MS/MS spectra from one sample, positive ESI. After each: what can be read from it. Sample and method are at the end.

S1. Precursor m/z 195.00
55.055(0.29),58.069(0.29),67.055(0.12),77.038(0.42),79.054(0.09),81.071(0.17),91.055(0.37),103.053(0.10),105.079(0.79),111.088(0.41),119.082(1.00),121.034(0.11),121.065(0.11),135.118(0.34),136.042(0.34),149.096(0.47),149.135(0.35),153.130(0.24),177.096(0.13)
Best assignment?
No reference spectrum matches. No confident formula. Retention 10.5 min.

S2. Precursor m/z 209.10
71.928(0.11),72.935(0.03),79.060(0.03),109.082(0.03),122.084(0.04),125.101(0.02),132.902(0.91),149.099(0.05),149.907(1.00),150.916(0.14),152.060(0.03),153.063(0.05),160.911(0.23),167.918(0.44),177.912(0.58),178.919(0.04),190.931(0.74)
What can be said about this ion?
Reads as inorganic or metal-containing ion. Estimated probability 0.80. Retention 10.5 min.

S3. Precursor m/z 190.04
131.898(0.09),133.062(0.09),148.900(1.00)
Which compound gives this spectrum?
Reads as inorganic or metal-containing ion. A better scan would help confirm this. Estimated probability 0.78. Retention 10.5 min.

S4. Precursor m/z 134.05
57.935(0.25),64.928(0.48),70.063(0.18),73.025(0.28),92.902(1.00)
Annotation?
Reads as inorganic or metal-containing ion. A better scan would help confirm this. Estimated probability 0.78. Retention 10.5 min.

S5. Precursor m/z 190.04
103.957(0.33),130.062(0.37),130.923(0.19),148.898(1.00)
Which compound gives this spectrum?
Reads as inorganic or metal-containing ion. A better scan would help confirm this. Estimated probability 0.78. Retention 10.5 min.

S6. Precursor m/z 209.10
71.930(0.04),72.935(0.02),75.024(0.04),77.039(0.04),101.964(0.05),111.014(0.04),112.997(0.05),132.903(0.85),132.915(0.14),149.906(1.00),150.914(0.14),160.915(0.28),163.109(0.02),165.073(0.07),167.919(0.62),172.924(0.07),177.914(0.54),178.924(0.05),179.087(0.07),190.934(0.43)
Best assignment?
Reads as inorganic or metal-containing ion. Estimated probability 0.80. Retention 10.5 min.

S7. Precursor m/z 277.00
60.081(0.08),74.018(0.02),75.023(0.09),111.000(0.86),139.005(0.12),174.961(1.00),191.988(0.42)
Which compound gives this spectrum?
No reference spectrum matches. No confident formula. Fragments with one fitting formula: 60.081 C3H10N+. Retention 10.5 min.

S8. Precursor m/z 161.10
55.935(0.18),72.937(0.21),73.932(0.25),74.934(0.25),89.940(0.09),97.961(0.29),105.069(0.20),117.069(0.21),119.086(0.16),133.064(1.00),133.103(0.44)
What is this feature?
Reads as inorganic or metal-containing ion. A better scan would help confirm this. Estimated probability 0.78. Retention 10.5 min.

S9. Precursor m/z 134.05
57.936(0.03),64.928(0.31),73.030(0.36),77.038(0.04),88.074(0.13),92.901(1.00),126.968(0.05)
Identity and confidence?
Reads as inorganic or metal-containing ion. A better scan would help confirm this. Estimated probability 0.78. Retention 10.5 min.

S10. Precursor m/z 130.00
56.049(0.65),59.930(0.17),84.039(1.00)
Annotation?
Reads as inorganic or metal-containing ion. A better scan would help confirm this. Estimated probability 0.78. Retention 10.5 min.

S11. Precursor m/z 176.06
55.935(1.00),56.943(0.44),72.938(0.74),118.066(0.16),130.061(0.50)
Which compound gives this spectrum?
Reads as inorganic or metal-containing ion. A better scan would help confirm this. Estimated probability 0.78. Retention 10.5 min.

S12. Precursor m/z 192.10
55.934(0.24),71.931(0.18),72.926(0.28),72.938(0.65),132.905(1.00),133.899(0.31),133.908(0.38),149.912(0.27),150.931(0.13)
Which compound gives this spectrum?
Reads as inorganic or metal-containing ion. Estimated probability 0.80. Retention 10.5 min.

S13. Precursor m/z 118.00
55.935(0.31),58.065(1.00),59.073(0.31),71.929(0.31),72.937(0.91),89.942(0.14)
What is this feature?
Reads as inorganic or metal-containing ion. Estimated probability 0.80. Retention 10.5 min.

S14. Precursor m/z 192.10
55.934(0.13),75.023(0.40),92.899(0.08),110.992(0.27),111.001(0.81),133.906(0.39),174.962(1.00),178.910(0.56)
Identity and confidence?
Reads as inorganic or metal-containing ion. A better scan would help confirm this. Estimated probability 0.78. Retention 10.5 min.

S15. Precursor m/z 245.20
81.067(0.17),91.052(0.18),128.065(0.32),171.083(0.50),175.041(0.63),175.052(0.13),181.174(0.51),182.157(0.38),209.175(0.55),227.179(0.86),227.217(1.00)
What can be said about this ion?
Reads as inorganic or metal-containing ion. A better scan would help confirm this. Estimated probability 0.78. Retention 10.5 min.

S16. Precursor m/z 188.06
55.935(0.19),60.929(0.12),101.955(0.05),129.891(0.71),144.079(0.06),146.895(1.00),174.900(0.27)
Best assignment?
Reads as inorganic or metal-containing ion. Estimated probability 0.80. Retention 10.5 min.

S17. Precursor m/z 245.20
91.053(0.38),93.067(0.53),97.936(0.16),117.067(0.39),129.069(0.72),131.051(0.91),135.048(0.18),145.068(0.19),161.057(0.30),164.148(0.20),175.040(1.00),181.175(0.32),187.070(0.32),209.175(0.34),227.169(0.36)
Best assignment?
Reads as inorganic or metal-containing ion. A better scan would help confirm this. Estimated probability 0.78. Retention 10.5 min.

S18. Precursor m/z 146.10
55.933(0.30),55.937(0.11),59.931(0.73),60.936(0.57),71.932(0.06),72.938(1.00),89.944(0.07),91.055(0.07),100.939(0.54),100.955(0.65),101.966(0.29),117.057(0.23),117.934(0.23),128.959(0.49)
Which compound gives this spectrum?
Reads as inorganic or metal-containing ion. Estimated probability 0.80. Retention 10.5 min.

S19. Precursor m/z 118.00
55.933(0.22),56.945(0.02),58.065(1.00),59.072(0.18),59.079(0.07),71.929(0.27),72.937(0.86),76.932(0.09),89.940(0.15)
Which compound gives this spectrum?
Reads as inorganic or metal-containing ion. Estimated probability 0.80. Retention 10.5 min.

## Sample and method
Sample origin: Mus musculus
Instrument: ABI Sciex 5600 TripleTOF
Genotype: Ahr knockout (Ahr-/-)
Material: serum
Treatment: none (chow diet)
Run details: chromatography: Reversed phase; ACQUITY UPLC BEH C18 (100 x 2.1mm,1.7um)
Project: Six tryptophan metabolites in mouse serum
